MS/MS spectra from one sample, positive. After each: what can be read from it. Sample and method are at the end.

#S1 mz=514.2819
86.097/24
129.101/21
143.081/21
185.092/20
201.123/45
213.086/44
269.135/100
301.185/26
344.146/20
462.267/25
Tentative composition C26H44NO7S+. This scan alone may not settle the call. RT = 219 s

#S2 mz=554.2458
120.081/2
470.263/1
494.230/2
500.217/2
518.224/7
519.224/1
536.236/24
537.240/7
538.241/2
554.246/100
Mass differences fit 2 H2O to 518.224. Fragments with one fitting formula: 120.081 C8H10N+. RT = 238 s

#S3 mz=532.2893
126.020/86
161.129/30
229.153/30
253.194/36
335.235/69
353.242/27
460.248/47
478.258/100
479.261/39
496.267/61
Mass differences fit 2 H2O to 496.267, 3 H2O to 478.258. RT = 223 s

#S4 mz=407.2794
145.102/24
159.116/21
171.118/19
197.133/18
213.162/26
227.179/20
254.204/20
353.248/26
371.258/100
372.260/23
Ion formula C24H39O5+; adduct and structure open. This scan alone may not settle the call. RT = 274 s

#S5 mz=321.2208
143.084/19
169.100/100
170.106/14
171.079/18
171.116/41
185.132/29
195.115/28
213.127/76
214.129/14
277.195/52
Tentative composition C23H29O+. This scan alone may not settle the call. Estimated probability 0.73. RT = 272 s.
Fragment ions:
143.084: C11H11+
169.100: C13H13+
171.079: C12H11O+
171.116: C13H15+
185.132: C14H17+
195.115: C15H15+
213.127: C15H17O+
277.195: C21H25+ (C2H4O lost)

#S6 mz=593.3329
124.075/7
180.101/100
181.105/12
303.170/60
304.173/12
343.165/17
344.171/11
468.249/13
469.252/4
[M+H]+ of C33H44N4O6; best candidate, uncertain: Urobilinogen, CCC1=C(C)C(Cc2[nH]c(Cc3[nH]c(CC4NC(=O)C(C)=C4CC)c(C)c3CCC(=O)O)c(CCC(=O)O)c2C)NC1=O. Class: Tetrapyrroles and derivatives. Estimated probability 0.69. RT = 319 s.
Fragment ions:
124.075: C7H10NO+
180.101: C10H14NO2+
303.170: C17H23N2O3+
343.165: C19H23N2O4+
344.171: C19H24N2O4+•
Candidates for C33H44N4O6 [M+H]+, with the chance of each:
Urobilinogen, CCC1=C(C)C(Cc2[nH]c(Cc3[nH]c(CC4NC(=O)C(C)=C4CC)c(C)c3CCC(=O)O)c(CCC(=O)O)c2C)NC1=O (0.69)
CCC1=C(C)C(Cc2[nH]c(Cc3[nH]c(CC4NC(=O)C(CC)=C4C)c(C)c3CCC(=O)O)c(CCC(=O)O)c2C)NC1=O (0.06)
not listed (0.25)

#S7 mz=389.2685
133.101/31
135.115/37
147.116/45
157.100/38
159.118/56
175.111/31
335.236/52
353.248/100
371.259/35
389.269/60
Ion formula C24H37O4+; adduct and structure open. RT = 309 s

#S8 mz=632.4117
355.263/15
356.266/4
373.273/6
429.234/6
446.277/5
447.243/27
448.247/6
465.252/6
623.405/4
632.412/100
No annotation. RT = 297 s

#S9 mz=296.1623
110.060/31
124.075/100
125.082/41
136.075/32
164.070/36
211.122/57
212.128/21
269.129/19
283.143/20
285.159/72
Fragments with one fitting formula: 136.075 C8H10NO+, 125.082 C5H9N4+, 110.060 C6H8NO+. Possible markers: 136.075 (tyrosine immonium). RT = 249 s

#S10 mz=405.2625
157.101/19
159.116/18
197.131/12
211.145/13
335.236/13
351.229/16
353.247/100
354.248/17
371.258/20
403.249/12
Ion formula C24H37O5+; adduct and structure open. This scan alone may not settle the call. RT = 285 s

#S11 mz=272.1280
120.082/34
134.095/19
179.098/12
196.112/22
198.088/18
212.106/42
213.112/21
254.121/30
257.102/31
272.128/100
Ion formula C16H18NO3+; adduct and structure open. This scan alone may not settle the call. RT = 283 s

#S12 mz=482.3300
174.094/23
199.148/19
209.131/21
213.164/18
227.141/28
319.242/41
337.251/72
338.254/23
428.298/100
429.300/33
[M+H]+ of C27H47NO4S; best candidate, uncertain: CSCCNC(=O)CCC(C)C1CCC2C3C(O)CC4CC(O)CCC4(C)C3CC(O)C12C. Class: Steroids and steroid derivatives. Estimated probability 0.53. RT = 324 s.
Fragment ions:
174.094: C8H16NOS+
199.148: C15H19+
209.131: C16H17+
213.164: C16H21+
227.141: C16H19O+
319.242: C24H31+
337.251: C24H33O+
428.298: C27H42NOS+ (3 H2O lost)
Candidates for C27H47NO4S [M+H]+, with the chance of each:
CSCCNC(=O)CCC(C)C1CCC2C3C(O)CC4CC(O)CCC4(C)C3CC(O)C12C (0.53)
CSCCNC(=O)CCC(C)C1CCC2C3C(O)C(O)C4CC(O)CCC4(C)C3CCC12C (0.09)
not listed (0.38)

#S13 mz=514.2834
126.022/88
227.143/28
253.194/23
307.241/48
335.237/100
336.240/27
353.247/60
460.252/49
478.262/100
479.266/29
[M+H]+ of C26H43NO7S; best candidate, uncertain: 7-oxo-taurodeoxycholate, CC(CCC(=O)NCCS(=O)(=O)O)C1CCC2C3C(=O)CC4CC(O)CCC4(C)C3CC(O)C12C. Estimated probability 0.68. RT = 246 s.
Fragment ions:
126.022: C2H8NO3S+
227.143: C16H19O+
253.194: C19H25+
307.241: C23H31+
335.237: C24H31O+
353.247: C24H33O2+
460.252: C26H38NO4S+ (3 H2O lost)
478.262: C26H40NO5S+ (2 H2O lost)
Candidates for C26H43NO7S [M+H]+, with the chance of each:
7-oxo-taurodeoxycholate, CC(CCC(=O)NCCS(=O)(=O)O)C1CCC2C3C(=O)CC4CC(O)CCC4(C)C3CC(O)C12C (0.68)
not listed (0.32)

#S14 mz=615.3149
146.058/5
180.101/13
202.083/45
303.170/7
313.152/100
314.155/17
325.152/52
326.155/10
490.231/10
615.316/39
[M+Na]+ of C33H44N4O6; best candidate, uncertain: Urobilinogen, CCC1=C(C)C(Cc2[nH]c(Cc3[nH]c(CC4NC(=O)C(C)=C4CC)c(C)c3CCC(=O)O)c(CCC(=O)O)c2C)NC1=O. Estimated probability 0.56. RT = 319 s.
Fragment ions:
146.058: C7H9NNaO+
180.101: C10H14NO2+
202.083: C10H13NNaO2+
313.152: C16H22N2NaO3+
325.152: C17H22N2NaO3+
615.316: precursor
Candidates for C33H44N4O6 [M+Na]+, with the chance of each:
Urobilinogen, CCC1=C(C)C(Cc2[nH]c(Cc3[nH]c(CC4NC(=O)C(C)=C4CC)c(C)c3CCC(=O)O)c(CCC(=O)O)c2C)NC1=O (0.56)
CCC1=C(C)C(Cc2[nH]c(Cc3[nH]c(CC4NC(=O)C(CC)=C4C)c(C)c3CCC(=O)O)c(CCC(=O)O)c2C)NC1=O (0.16)
not listed (0.28)

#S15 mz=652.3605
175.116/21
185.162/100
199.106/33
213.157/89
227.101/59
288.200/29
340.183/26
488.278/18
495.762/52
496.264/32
No annotation. RT = 223 s

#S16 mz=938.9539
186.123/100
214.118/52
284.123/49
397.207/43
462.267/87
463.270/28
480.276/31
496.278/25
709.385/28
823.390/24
Unknown. RT = 232 s

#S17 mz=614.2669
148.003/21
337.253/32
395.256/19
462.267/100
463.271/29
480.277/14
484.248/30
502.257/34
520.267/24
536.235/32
Tentative composition C26H48NO11S2+. Another ion of the same compound would help confirm this. Estimated probability 0.74. RT = 232 s.
Fragment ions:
337.253: C24H33O+
480.277: C22H42NO10+
484.248: C25H40O7S+•
502.257: C25H42O8S+•
520.267: C25H44O9S+•
536.235: C24H42NO8S2+ (C2H6O3 lost)

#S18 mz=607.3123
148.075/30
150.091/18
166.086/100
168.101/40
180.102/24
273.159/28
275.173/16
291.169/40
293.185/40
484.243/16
Tentative composition C33H43N4O7+. Estimated probability 0.88. RT = 284 s.
Fragment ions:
148.075: C9H10NO+
150.091: C9H12NO+
166.086: C9H12NO2+
168.101: C9H14NO2+
180.102: C10H14NO2+
273.159: C16H21N2O2+
275.173: C16H23N2O2+
291.169: C16H23N2O3+
293.185: C16H25N2O3+
484.243: C26H34N3O6+

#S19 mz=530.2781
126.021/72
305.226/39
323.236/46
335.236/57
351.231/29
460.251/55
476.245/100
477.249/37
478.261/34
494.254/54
Tentative composition C26H44NO8S+. Estimated probability 0.68. RT = 230 s.
Fragment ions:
126.021: C2H8NO3S+
305.226: C23H29+
323.236: C23H31O+
335.236: C24H31O+
351.231: C24H31O2+
476.245: C26H38NO5S+ (3 H2O lost)
494.254: C26H40NO6S+ (2 H2O lost)
Candidates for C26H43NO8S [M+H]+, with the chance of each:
CC(CCC(=O)NCCS(=O)(=O)O)C1CCC2C3C(O)C(O)C4CC(=O)CCC4(C)C3CC(O)C12C (0.19)
not listed (0.81)

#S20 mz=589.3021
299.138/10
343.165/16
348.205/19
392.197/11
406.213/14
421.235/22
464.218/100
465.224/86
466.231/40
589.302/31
C33H41N4O6+; most likely C33H40N4O6 as [M+H]+. No structure assigned. Class: Tetrapyrroles and derivatives. Estimated probability 0.87. RT = 277 s.
Fragment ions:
299.138: C17H19N2O3+
343.165: C19H23N2O4+
348.205: C22H26N3O+
421.235: C27H33O4+
465.224: C28H33O6+
466.231: C26H32N3O5+
589.302: precursor
Candidates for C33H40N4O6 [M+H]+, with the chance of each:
CC=C1C(=CC2=NC(=Cc3[nH]c(CC4NC(=O)C(CC)=C4C)c(C)c3CCC(=O)O)C(CCC(=O)O)=C2C)NC(=O)C1C (in silico) (0.13)
not listed (0.87)

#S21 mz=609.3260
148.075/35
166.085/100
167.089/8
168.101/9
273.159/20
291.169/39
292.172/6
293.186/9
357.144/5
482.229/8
C33H45N4O7+; most likely C33H44N4O7 as [M+H]+. No structure assigned. Estimated probability 0.76. RT = 285 s.
Fragment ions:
148.075: C9H10NO+
166.085: C9H12NO2+
168.101: C9H14NO2+
273.159: C16H21N2O2+
291.169: C16H23N2O3+
293.186: C16H25N2O3+
357.144: C19H21N2O5+
Candidates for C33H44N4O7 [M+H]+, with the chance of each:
CCC1=C(C)C(Cc2[nH]c(Cc3[nH]c(CC4NC(=O)C(C)=C4CCO)c(C)c3CCC(=O)O)c(CCC(=O)O)c2C)NC1=O (0.06)
CCC1C(=O)NC(Cc2[nH]c(Cc3[nH]c(C=C4NC(=O)C(C)C4CC)c(C)c3CCC(=O)O)c(CCC(=O)O)c2C)C1=CO (0.05)
CCC1=C(C)C(O)(Cc2[nH]c(Cc3[nH]c(C=C4NC(=O)C(C)C4CC)c(C)c3CCC(=O)O)c(CCC(=O)O)c2C)NC1=O (0.04)
not listed (0.85)

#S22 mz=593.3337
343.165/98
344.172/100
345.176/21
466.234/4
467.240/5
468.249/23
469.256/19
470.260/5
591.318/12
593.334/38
C33H45N4O6+; most likely C33H44N4O6 as [M+H]+. No structure assigned. Class: Tetrapyrroles and derivatives. Estimated probability 0.88. RT = 247 s.
Fragment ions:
343.165: C19H23N2O4+
344.172: C19H24N2O4+•
467.240: C28H35O6+
469.256: C28H37O6+
593.334: precursor
Candidates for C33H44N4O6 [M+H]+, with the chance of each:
CCC1=C(C)C(=O)NC1CC1=NC(=Cc2[nH]c(CC3NC(=O)C(CC)C3C)c(C)c2CCC(=O)O)C(CCC(=O)O)=C1C (in silico) (0.12)
CCC=C(C)C(Cc1[nH]c(C=C2N=C(CC3NC(=O)C(C)=C3CC)C(C)=C2CCC(=O)O)c(CCC(=O)O)c1C)NC=O (0.04)
not listed (0.84)

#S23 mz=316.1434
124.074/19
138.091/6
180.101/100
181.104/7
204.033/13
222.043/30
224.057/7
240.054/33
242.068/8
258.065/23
Reads as calcium adduct ion (CaC13H26NO5+). Estimated probability 0.51. RT = 319 s

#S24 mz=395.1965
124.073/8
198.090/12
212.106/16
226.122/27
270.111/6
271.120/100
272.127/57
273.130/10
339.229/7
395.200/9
Tentative composition C23H27N2O4+. Estimated probability 0.81. RT = 275 s.
Fragment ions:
198.090: C13H12NO+
212.106: C14H14NO+
226.122: C15H16NO+
270.111: C16H16NO3+
271.120: C16H17NO3+•
272.127: C16H18NO3+

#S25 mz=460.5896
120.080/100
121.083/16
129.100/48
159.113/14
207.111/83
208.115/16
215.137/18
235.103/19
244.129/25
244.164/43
Fragments with one fitting formula: 120.080 C8H10N+. Possible markers: 120.080 (phenylalanine immonium). RT = 221 s

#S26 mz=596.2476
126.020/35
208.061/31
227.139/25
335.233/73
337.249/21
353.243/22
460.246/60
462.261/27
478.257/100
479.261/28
Tentative composition C26H44NO10S2+. What was isolated is the M+2 isotope of that ion. RT = 224 s

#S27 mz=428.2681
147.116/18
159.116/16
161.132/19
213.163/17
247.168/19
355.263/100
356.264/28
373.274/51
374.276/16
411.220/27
Fragments with one fitting formula: 161.132 C12H17+, 159.116 C12H15+, 147.116 C11H15+. RT = 311 s

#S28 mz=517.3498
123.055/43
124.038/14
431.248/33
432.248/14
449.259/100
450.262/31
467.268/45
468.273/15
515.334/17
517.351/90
Tentative composition C29H50NaO6+. Some main peaks are unassigned, so the spectrum may be mixed. RT = 359 s

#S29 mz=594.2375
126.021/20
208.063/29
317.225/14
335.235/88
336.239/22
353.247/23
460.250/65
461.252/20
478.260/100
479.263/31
C26H44NO10S2+; most likely C26H43NO10S2 as [M+H]+. No structure assigned. RT = 226 s

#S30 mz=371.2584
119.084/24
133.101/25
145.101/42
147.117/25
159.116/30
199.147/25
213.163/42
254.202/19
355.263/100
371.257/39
Ion formula C24H35O3+; adduct and structure open. Class: Steroids and steroid derivatives. Estimated probability 1.00. RT = 273 s.
Fragment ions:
119.084: C9H11+
133.101: C10H13+
145.101: C11H13+
147.117: C11H15+
159.116: C12H15+
199.147: C15H19+
213.163: C16H21+
254.202: C19H26+•
371.257: precursor

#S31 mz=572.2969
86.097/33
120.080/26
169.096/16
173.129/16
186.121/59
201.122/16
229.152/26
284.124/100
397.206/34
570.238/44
Fragments with one fitting formula: 169.096 C8H13N2O2+, 120.080 C8H10N+, 86.097 C5H12N+. Possible markers: 120.080 (phenylalanine immonium), 86.097 (leucine or isoleucine immonium). RT = 218 s

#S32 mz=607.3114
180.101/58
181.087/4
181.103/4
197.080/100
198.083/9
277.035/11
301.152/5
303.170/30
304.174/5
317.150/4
C33H43N4O7+; most likely C33H42N4O7 as [M+H]+. No structure assigned. Class: Tetrapyrroles and derivatives. This scan alone may not settle the call. Estimated probability 0.83. RT = 261 s.
Fragment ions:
180.101: C10H14NO2+
197.080: C10H13O4+
301.152: C17H21N2O3+
303.170: C17H23N2O3+

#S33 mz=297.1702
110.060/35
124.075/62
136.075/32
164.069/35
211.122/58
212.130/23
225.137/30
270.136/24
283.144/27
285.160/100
Fragments with one fitting formula: 136.075 C8H10NO+, 124.075 C7H10NO+, 110.060 C6H8NO+. Possible markers: 136.075 (tyrosine immonium). RT = 248 s

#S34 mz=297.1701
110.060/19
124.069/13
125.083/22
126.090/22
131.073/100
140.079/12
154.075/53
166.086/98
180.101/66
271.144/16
Fragments with one fitting formula: 110.060 C6H8NO+. RT = 320 s

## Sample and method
Species: Mus musculus
Instrument: impact
Study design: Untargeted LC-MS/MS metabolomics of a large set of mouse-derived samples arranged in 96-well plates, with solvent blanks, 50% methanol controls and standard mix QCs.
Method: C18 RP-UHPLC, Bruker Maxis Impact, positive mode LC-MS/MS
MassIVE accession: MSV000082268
